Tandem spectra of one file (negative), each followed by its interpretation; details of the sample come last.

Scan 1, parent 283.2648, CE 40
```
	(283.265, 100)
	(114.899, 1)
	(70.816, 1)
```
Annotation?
Tentative composition C18H35O2-. A better scan would help confirm this. Retention time: 967 s.

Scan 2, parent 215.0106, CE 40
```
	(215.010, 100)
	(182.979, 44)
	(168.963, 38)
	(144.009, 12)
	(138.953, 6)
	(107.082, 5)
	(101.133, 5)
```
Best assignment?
Reads as inorganic or metal-containing ion. Estimated probability 0.80. Retention time: 967 s.

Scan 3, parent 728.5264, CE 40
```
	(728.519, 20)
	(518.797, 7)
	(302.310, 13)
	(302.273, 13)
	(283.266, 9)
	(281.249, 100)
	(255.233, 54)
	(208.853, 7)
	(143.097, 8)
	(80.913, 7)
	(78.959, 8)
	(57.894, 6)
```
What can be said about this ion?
Tentative composition C40H75NO8P-. Estimated probability 0.72. Retention time: 969 s.
Chance of each structure for C40H76NO8P [M-H]-: PE-NMe(18:2(9Z,12Z)/16:0), CCCCCC=CCC=CCCCCCCCC(=O)OCC(COP(=O)(O)OCCNC)OC(=O)CCCCCCCCCCCCCCC (11%); PE-NMe(16:0/18:2(9Z,12Z)), CCCCCC=CCC=CCCCCCCCC(=O)OC(COC(=O)CCCCCCCCCCCCCCC)COP(=O)(O)OCCNC (9%); not listed (80%)
Peak formulas, by exact mass: m/z 78.959 O3P-; m/z 255.233 C16H31O2-; m/z 281.249 C18H33O2-; m/z 283.266 C18H35O2-; m/z 728.519 C40H75NO8P- precursor

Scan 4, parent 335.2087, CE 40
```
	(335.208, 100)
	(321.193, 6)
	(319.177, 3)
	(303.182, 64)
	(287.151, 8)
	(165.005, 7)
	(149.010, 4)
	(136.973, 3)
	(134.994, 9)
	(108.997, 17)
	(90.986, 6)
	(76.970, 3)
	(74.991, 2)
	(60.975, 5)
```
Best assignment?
Mass differences fit CH4O to 303.182. Candidate ion formulas, none certain: C16H31O7-, score 0.88. If right, neutral C16H32O7, [M-H]-. Assuming C16H31O7-: main product ions: 321.193 C15H29O7-, 319.177 C15H27O7-, 303.182 C15H27O6-, 287.151 C14H23O6-, 165.005 C4H5O7-, 149.010 C4H5O6-, 136.973 C2HO7-, 134.994 C3H3O6-. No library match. Retention time: 966 s.

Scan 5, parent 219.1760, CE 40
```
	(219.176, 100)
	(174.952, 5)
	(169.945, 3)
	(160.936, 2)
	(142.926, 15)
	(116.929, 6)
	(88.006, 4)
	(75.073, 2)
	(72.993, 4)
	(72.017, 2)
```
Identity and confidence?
The ion is C15H23O-. A better scan would help confirm this. Retention time: 966 s.

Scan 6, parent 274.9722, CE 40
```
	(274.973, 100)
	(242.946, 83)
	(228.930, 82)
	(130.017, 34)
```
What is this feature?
Reads as inorganic or metal-containing ion. Estimated probability 0.80. Retention time: 969 s.

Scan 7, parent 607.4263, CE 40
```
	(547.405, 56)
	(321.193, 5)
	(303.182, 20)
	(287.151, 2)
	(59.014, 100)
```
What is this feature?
Mass differences fit C2H4O2 to 547.405. Candidate ion formulas, none certain: C32H63O8S-, score 0.19. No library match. Retention time: 966 s.

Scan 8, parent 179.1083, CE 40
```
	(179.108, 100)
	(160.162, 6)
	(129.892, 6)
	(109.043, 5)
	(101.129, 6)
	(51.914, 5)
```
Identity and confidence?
Tentative composition C11H15O2-. Retention time: 966 s.

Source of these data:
Organism: Mus musculus
Acquired on: Thermo Q Exactive HF hybrid Orbitrap
Genotype: wild type
Strain: C57 (wild-type control for Shank3b)
Material: anterior cingulate cortex
Sample metadata: sample source: Anterior Cingulate Cortex; chromatography: Reversed phase; Thermo Hypersil GOLD aQ (100 x 2.1mm,1.9um); treatment: WT
Data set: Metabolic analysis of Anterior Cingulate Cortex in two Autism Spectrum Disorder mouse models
